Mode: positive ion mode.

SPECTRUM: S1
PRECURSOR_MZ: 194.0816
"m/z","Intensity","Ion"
"84.0804","6",""
"84.9668","6",""
"89.0386","6","C7H5+"
"91.0540","100","C7H7+"
"92.0572","13",""
"93.0563","6",""
"98.0734","6",""
"107.9429","6",""
"116.9338","11",""
"129.0515","7",""
"134.9415","10",""
"140.9633","7",""
"140.9794","6",""
"146.0567","6",""
"152.9532","9",""
"153.0801","6",""
"163.0080","6",""
"164.0580","6",""
"168.0465","6",""
"168.0645","7","C8H10NO3+"
"176.9834","8",""
"186.9366","9",""
Best ion formula, uncertain: C10H12NO3+. Retention time: 2.1 min.

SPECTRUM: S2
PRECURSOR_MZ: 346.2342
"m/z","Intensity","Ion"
"86.0966","15","C5H12N+"
"98.0974","6","C6H12N+"
"101.0702","12","C4H9N2O+"
"110.0708","11","C5H8N3+"
"120.0821","6","C8H10N+"
"124.1124","5","C8H14N+"
"126.0927","6",""
"126.1257","8",""
"136.0500","6","C6H6N3O+"
"142.1229","13","C8H16NO+"
"143.1184","23","C7H15N2O+"
"146.0604","7","C9H8NO+"
"147.0766","7","C5H11N2O3+"
"167.0686","5",""
"187.0880","5","C11H11N2O+"
"187.1447","100","C9H19N2O2+"
"188.1483","8",""
"190.1239","6","C12H16NO+"
"193.1436","5","C9H21O4+"
"225.1052","6",""
"253.0890","6",""
"263.0728","7",""
Best ion formula, uncertain: C16H32N3O5+. This scan alone may not settle the call. Retention time: 2.9 min.
Ranked candidates for C16H31N3O5 [M+H]+: Thr-Leu-Ile, CCC(C)C(NC(=O)C(CC(C)C)NC(=O)C(N)C(C)O)C(=O)O (0.13); Thr-Leu-Leu, CC(C)CC(NC(=O)C(CC(C)C)NC(=O)C(N)C(C)O)C(=O)O (0.08); Thr-Ile-Ile, CCC(C)C(NC(=O)C(NC(=O)C(N)C(C)O)C(C)CC)C(=O)O (0.07); Thr-Ile-Leu, CCC(C)C(NC(=O)C(N)C(C)O)C(=O)NC(CC(C)C)C(=O)O (0.06); something else (0.66)

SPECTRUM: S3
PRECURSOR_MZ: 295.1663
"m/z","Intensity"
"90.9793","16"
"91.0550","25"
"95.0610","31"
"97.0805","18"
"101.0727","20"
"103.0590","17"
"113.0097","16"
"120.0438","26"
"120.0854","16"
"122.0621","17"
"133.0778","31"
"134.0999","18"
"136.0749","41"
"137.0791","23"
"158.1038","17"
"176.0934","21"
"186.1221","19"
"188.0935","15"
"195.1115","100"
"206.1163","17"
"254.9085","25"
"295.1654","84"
The ion is C15H23N2O4+. This scan alone may not settle the call. Retention time: 2.1 min.

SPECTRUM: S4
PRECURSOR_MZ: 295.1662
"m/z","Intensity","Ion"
"95.0613","12","C5H7N2+"
"97.0752","6","C5H9N2+"
"101.0613","7",""
"121.0760","8","C7H9N2+"
"132.0675","9",""
"133.0771","22","C8H9N2+"
"134.0816","7",""
"136.0570","7",""
"136.0749","14","C8H10NO+"
"137.0621","5",""
"147.0436","6","C9H7O2+"
"162.0527","7",""
"175.1187","6",""
"177.1027","11","C10H13N2O+"
"188.0613","5",""
"195.1132","100","C10H15N2O2+"
"196.1169","14",""
"251.9248","5",""
"254.9099","9",""
"260.0319","6",""
"269.9222","5",""
"295.1652","71","C15H23N2O4+ (precursor)"
Ion C15H23N2O4+, likely [M+H]+ of C15H22N2O4; structure open. This scan alone may not settle the call. Retention time: 2.2 min.

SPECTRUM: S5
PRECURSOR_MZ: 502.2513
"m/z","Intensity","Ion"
"86.0968","32","C5H12N+"
"102.0534","19",""
"129.1024","25","C6H13N2O+"
"130.0861","52","C6H12NO2+"
"147.1134","82","C6H15N2O2+"
"157.0599","17","C6H9N2O3+"
"173.1298","19","C8H17N2O2+"
"181.0980","76","C9H13N2O2+"
"183.1146","20",""
"185.0916","21","C8H13N2O3+"
"201.1232","96","C9H17N2O3+"
"202.1271","15",""
"209.0929","100","C10H13N2O3+"
"213.0867","29","C9H13N2O4+"
"229.1186","27","C10H17N2O4+"
"260.1973","56","C12H26N3O3+"
"272.0870","37","C10H14N3O6+"
"290.0974","45","C10H16N3O7+"
"324.1183","31","C14H18N3O6+"
"385.1707","16","C16H25N4O7+"
"403.1805","18","C16H27N4O8+"
"462.2532","25",""
Best ion formula, uncertain: C21H36N5O9+. This spectrum alone may not be enough to confirm it. Retention time: 2.9 min.

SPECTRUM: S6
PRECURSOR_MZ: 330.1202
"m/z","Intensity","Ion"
"104.0475","7",""
"105.0593","11",""
"110.0698","12",""
"116.0699","31","C5H10NO2+"
"119.0522","12",""
"120.0810","10","C8H10N+"
"121.0506","8",""
"124.0898","7",""
"132.0446","100","C8H6NO+"
"133.0496","16",""
"134.0610","8","C8H8NO+"
"137.0473","19",""
"146.0601","17","C9H8NO+"
"156.0775","7","C6H10N3O2+"
"194.0938","6",""
"217.9946","13",""
"227.1050","6",""
"229.1525","7",""
"244.1073","34","C13H14N3O2+"
"266.0076","14",""
"284.0141","7",""
"330.1196","36","C15H16N5O4+ (precursor)"
Best ion formula, uncertain: C15H16N5O4+. This scan alone may not settle the call. Retention time: 2.4 min.

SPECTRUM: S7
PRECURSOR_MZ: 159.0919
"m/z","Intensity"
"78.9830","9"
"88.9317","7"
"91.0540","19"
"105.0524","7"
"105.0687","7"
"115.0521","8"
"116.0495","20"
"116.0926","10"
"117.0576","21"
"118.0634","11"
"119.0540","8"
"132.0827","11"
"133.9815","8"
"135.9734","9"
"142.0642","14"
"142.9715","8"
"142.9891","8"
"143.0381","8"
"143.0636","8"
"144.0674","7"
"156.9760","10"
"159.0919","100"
Best ion formula, uncertain: C10H11N2+. Retention time: 2.3 min.

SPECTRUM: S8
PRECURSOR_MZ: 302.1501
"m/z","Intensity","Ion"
"109.9891","6",""
"114.0553","11","C5H8NO2+"
"115.0542","4","C9H7+"
"116.0721","8",""
"117.0562","8",""
"125.0711","7","C6H9N2O+"
"130.0663","17","C9H8N+"
"132.0812","58","C9H10N+"
"133.0836","8",""
"137.0639","5",""
"142.0679","14",""
"143.0667","6",""
"144.0796","9","C10H10N+"
"144.1013","4","C7H14NO2+"
"159.0928","100","C10H11N2+"
"160.0727","5","C5H10N3O3+"
"160.0943","13",""
"170.0605","20","C11H8NO+"
"171.0683","6",""
"182.0877","6",""
"231.1203","12",""
"285.1202","7",""
[M+H]+ of C16H19N3O3; probably trp-pro, NC(Cc1c[nH]c2ccccc12)C(=O)N1CCCC1C(=O)O or a near isomer. Likely class: Carboxylic acids and derivatives. Retention time: 2.8 min.
Ranked candidates for C16H19N3O3 [M+H]+: trp-pro, NC(Cc1c[nH]c2ccccc12)C(=O)N1CCCC1C(=O)O (0.81); something else (0.19)

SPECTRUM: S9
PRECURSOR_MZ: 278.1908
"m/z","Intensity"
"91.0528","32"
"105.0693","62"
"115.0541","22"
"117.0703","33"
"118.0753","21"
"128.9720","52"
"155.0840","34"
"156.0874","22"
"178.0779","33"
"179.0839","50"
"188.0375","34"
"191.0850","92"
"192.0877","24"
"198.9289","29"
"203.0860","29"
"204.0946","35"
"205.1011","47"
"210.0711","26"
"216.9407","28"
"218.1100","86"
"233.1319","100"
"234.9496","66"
The ion is C20H24N+. This scan alone may not settle the call. Some main peaks are unassigned, so the spectrum may be mixed. Retention time: 2.1 min.

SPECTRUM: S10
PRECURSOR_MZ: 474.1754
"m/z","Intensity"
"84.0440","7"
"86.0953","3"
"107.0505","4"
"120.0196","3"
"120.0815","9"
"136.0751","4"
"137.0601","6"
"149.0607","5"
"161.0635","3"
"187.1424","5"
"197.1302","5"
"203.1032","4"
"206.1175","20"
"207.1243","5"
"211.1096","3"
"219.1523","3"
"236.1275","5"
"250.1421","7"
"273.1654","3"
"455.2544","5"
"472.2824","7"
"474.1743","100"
Small ions: 120.0815 C8H10N+, 86.0953 C5H12N+, 84.0440 C4H6NO+. Commonly read as 120.0815 (phenylalanine immonium), 86.0953 (leucine or isoleucine immonium), 84.0440 (glutamate or glutamine fragment), though other structures fit. Retention time: 3.3 min.

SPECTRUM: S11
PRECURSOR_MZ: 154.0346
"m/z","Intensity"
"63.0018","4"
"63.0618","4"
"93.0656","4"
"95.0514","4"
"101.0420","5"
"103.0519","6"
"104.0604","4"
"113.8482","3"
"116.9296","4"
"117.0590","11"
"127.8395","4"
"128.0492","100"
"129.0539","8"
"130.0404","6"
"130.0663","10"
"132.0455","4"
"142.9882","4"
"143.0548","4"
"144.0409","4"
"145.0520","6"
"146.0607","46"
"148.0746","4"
Unassigned. Retention time: 2.4 min.

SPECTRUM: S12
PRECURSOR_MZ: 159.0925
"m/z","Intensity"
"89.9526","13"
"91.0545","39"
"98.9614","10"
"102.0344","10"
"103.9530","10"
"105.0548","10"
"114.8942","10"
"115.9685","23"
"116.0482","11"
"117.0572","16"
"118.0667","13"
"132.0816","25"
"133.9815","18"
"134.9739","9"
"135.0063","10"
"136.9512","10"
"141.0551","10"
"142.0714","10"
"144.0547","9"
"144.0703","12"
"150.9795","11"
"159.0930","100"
Best ion formula, uncertain: C10H11N2+. Retention time: 2.2 min.

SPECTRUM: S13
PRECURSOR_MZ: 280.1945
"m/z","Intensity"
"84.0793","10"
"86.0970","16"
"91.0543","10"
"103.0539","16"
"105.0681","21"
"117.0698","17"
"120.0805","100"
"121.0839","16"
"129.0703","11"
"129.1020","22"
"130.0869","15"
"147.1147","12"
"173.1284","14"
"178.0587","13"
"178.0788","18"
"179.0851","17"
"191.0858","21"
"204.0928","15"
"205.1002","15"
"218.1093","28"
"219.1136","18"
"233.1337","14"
Small ions: 86.0970 C5H12N+. Commonly read as 86.0970 (leucine or isoleucine immonium), though other structures fit. Retention time: 2.7 min.

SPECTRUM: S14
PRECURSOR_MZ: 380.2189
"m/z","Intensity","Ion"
"86.0978","10",""
"101.0710","7","C4H9N2O+"
"120.0440","7","C7H6NO+"
"120.0805","19","C8H10N+"
"124.1108","6","C8H14N+"
"127.0938","4",""
"137.0580","4",""
"142.1223","16","C8H16NO+"
"144.0840","4",""
"158.0941","5",""
"169.1323","7","C9H17N2O+"
"177.0555","4","C10H9O3+"
"187.1449","100","C9H19N2O2+"
"188.1470","9",""
"190.0969","4","C10H12N3O+"
"215.1411","4",""
"227.1232","4",""
"279.1689","4","C15H23N2O3+"
"280.1265","4",""
"281.1814","5",""
"324.1839","5",""
"378.2158","5",""
[M+H]+ of C19H29N3O5; a weak lead is Thr-Ile-Phe, CCC(C)C(NC(=O)C(N)C(C)O)C(=O)NC(Cc1ccccc1)C(=O)O or something close to it. This scan alone may not settle the call. Retention time: 3.2 min.
Ranked candidates for C19H29N3O5 [M+H]+: Thr-Ile-Phe, CCC(C)C(NC(=O)C(N)C(C)O)C(=O)NC(Cc1ccccc1)C(=O)O (0.07); Ile-Thr-Phe, CCC(C)C(N)C(=O)NC(C(=O)NC(Cc1ccccc1)C(=O)O)C(C)O (0.04); Leu-Thr-Phe, CC(C)CC(N)C(=O)NC(C(=O)NC(Cc1ccccc1)C(=O)O)C(C)O (0.04); Thr-Leu-Phe, CC(C)CC(NC(=O)C(N)C(C)O)C(=O)NC(Cc1ccccc1)C(=O)O (0.03); something else (0.82)

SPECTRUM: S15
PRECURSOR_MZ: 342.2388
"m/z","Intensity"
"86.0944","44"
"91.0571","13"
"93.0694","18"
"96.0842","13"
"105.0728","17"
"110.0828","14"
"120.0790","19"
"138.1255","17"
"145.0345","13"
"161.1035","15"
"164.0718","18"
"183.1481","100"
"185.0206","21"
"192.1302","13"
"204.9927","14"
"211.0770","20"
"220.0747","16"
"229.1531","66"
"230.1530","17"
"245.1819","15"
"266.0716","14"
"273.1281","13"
Best ion formula, uncertain: C17H32N3O4+. Some main peaks are unassigned, so the spectrum may be mixed. Retention time: 3.1 min.

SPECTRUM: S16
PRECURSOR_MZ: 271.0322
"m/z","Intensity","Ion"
"92.0490","50","C6H6N+"
"104.0502","5","C7H6N+"
"105.0693","9",""
"108.0444","100","C6H6NO+"
"109.0470","6",""
"116.0288","9",""
"119.0844","6",""
"120.0800","6","C8H10N+"
"131.0593","5","C8H7N2+"
"131.0807","5",""
"148.0396","5","C8H6NO2+"
"156.0120","26","C6H6NO2S+"
"182.1567","5",""
"184.0485","5",""
"202.0166","6",""
"202.0621","42",""
"228.0423","37",""
"229.0460","5",""
"230.0581","8",""
"246.0515","20",""
"247.0538","6",""
"255.0452","5",""
Likely sulfamethizole, Cc1nnc(NS(=O)(=O)c2ccc(N)cc2)s1 (C9H10N4O2S2, [M+H]+). Retention time: 2.7 min.
Ranked candidates for C9H10N4O2S2 [M+H]+: sulfamethizole, Cc1nnc(NS(=O)(=O)c2ccc(N)cc2)s1 (0.89); something else (0.11)

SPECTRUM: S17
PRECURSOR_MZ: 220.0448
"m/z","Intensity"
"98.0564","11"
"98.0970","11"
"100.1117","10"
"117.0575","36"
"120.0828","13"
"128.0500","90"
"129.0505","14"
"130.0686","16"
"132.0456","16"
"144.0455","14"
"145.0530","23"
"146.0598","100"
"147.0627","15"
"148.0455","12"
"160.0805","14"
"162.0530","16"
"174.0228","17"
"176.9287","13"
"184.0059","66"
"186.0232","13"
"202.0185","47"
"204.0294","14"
Best ion formula, uncertain: C11H10NO2S+. This scan alone may not settle the call. Retention time: 2.5 min.

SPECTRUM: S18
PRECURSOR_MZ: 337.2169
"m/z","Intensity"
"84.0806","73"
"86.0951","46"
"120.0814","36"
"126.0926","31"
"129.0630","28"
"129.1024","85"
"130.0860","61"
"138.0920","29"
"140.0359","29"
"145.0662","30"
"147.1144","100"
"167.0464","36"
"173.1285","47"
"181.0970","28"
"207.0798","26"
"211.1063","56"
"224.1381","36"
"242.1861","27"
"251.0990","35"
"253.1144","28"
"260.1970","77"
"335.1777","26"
Small ions: 126.0926 C7H12NO+, 120.0814 C8H10N+, 86.0951 C5H12N+, 84.0806 C5H10N+. Commonly read as 120.0814 (phenylalanine immonium), 86.0951 (leucine or isoleucine immonium), 84.0806 (lysine or pipecolate immonium), though other structures fit. Retention time: 2.7 min.

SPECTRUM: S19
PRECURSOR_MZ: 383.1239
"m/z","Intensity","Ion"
"107.0731","5",""
"110.0720","8",""
"120.0804","6","C8H10N+"
"128.0463","5",""
"130.0925","9",""
"136.0753","11","C8H10NO+"
"146.0605","100","C9H8NO+"
"158.0788","6",""
"160.0728","8",""
"167.0566","7",""
"191.1158","6",""
"192.0663","56","C10H10NO3+"
"193.0655","7","C14H9O+"
"223.1545","8",""
"230.0140","12",""
"241.1164","6",""
"244.1637","6",""
"248.0215","11",""
"259.1047","8",""
"269.1106","8",""
"323.2187","6",""
"331.2171","7",""
The ion is C20H19N2O6+. This scan alone may not settle the call. Retention time: 2.5 min.

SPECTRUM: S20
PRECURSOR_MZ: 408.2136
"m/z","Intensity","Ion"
"84.0822","22",""
"89.0349","22","C2H5N2O2+"
"100.0767","34","C5H10NO+"
"110.0711","45","C5H8N3+"
"114.0542","23","C5H8NO2+"
"120.0803","100","C8H10N+"
"123.0487","26",""
"130.0699","37",""
"132.0773","28","C4H10N3O2+"
"137.0607","30","C8H9O2+"
"156.0789","21",""
"180.0700","21",""
"183.1132","21","C9H15N2O2+"
"187.1451","27","C9H19N2O2+"
"200.0724","25",""
"230.1293","21","C13H16N3O+"
"240.0897","30",""
"285.1040","39",""
"294.0464","25",""
"295.1269","29","C14H19N2O5+"
"341.2100","22",""
"393.0759","22",""
Ion C20H30N3O6+, likely [M+H]+ of C20H29N3O6; structure open. This scan alone may not settle the call. Retention time: 2.7 min.
Ranked candidates for C20H29N3O6 [M+H]+: Phe-Ile-Glu, CCC(C)C(NC(=O)C(N)Cc1ccccc1)C(=O)NC(CCC(=O)O)C(=O)O (0.15); Phe-Glu-Ile, CCC(C)C(NC(=O)C(CCC(=O)O)NC(=O)C(N)Cc1ccccc1)C(=O)O (0.07); Phe-Leu-Glu, CC(C)CC(NC(=O)C(N)Cc1ccccc1)C(=O)NC(CCC(=O)O)C(=O)O (0.07); Ile-Phe-Glu, CCC(C)C(N)C(=O)NC(Cc1ccccc1)C(=O)NC(CCC(=O)O)C(=O)O (0.03); something else (0.68)

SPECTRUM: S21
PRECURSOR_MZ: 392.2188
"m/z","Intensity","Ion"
"86.0970","25","C5H12N+"
"88.0761","16","C4H10NO+"
"91.0540","9","C7H7+"
"98.0968","79","C6H12N+"
"113.0699","8","C5H9N2O+"
"118.0641","9","C8H8N+"
"120.0811","42","C8H10N+"
"121.1022","9","C9H13+"
"131.0841","10",""
"132.0806","17","C9H10N+"
"136.0748","28","C8H10NO+"
"142.1253","12",""
"154.1230","8","C9H16NO+"
"155.1197","25",""
"166.0851","14","C9H12NO2+"
"169.1035","10",""
"171.1497","46","C9H19N2O+"
"183.1135","10","C9H15N2O2+"
"199.1445","100","C10H19N2O2+"
"200.1487","11",""
"227.1365","9",""
"265.1055","10",""
Best ion formula, uncertain: C20H30N3O5+. This scan alone may not settle the call. Retention time: 3.2 min.

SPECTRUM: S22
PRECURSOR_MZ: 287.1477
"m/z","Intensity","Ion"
"81.0459","2",""
"105.0701","2",""
"121.0322","2",""
"130.0663","3",""
"131.0499","4","C9H7O+"
"155.0711","2",""
"157.0658","2",""
"159.1166","2",""
"172.1161","2",""
"176.0724","2",""
"179.0843","3",""
"181.1032","2",""
"188.0674","2",""
"193.0526","2",""
"215.1263","86",""
"216.1305","11",""
"217.1324","4",""
"218.0498","2",""
"222.0740","5",""
"241.0518","2",""
"285.1619","2",""
"287.1465","100","C12H24NaO6+ (precursor)"
Ion C12H24NaO6+, likely [M+Na]+ of C12H24O6; structure open. This scan alone may not settle the call. Retention time: 3.3 min.
Ranked candidates for C12H24O6 [M+Na]+: 3-[2-[2-(2-propoxyethoxy)ethoxy]ethoxy]propanoic acid, CCCOCCOCCOCCOCCC(=O)O (0.21); CC(O)COC(C)COC(C)COC(C)C(=O)O (in silico) (0.04); something else (0.75)

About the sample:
Organism or sample type: Mus musculus
Instrument: maXis
Time: day after treatment: d15
Treatment: drinking water only (control)
Method: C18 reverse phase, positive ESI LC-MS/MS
Material: feces
Treatment stage: Post-treatment
Tags: Metabolomics
Repository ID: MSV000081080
